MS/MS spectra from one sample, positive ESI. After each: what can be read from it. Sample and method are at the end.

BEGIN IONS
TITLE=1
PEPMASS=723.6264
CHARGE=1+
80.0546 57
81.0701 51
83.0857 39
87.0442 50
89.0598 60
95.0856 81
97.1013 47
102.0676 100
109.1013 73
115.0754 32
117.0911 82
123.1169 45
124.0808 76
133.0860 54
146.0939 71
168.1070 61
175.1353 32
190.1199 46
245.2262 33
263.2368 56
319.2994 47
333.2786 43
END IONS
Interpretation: No confident match or formula. Elutes at 5.8 min.

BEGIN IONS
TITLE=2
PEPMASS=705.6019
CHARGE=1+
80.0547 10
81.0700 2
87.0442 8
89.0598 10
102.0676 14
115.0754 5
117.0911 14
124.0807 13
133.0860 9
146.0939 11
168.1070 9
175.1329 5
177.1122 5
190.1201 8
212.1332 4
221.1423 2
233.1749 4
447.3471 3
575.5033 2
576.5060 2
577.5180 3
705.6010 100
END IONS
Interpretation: Not annotated. Elutes at 6.3 min.

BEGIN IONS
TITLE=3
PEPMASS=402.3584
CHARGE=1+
129.9876 4
283.2629 100 C18H35O2+ (C5H13NO2 lost)
284.2662 24
402.3580 24 precursor
END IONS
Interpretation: Tentatively 2-hexadecanoyloxyethyl-bis(2-hydroxyethyl)-methylazanium, CCCCCCCCCCCCCCCC(=O)OCC[N+](C)(CCO)CCO or a related isomer (C23H48NO4, [M]+). Confidence 0.70. Elutes at 5.3 min.
Ranked candidates: 2-hexadecanoyloxyethyl-bis(2-hydroxyethyl)-methylazanium, CCCCCCCCCCCCCCCC(=O)OCC[N+](C)(CCO)CCO as [M]+, p=70%; 2-[2-[2-(methylamino)ethoxy]ethoxy]ethyl hexadecanoate, CCCCCCCCCCCCCCCC(=O)OCCOCCOCCNC as [M+H]+, p=5%; other, p=25%

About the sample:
Organism: Zea mays with Bacillus subtilis
MS platform: Q-Exactive
Preparation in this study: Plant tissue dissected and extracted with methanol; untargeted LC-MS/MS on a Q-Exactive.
Treatment: Bacillus subtilis inoculation
Material: corn plant tissue
Extract: methanol
Dataset: Corn-Bacillus Interaction V
Tags: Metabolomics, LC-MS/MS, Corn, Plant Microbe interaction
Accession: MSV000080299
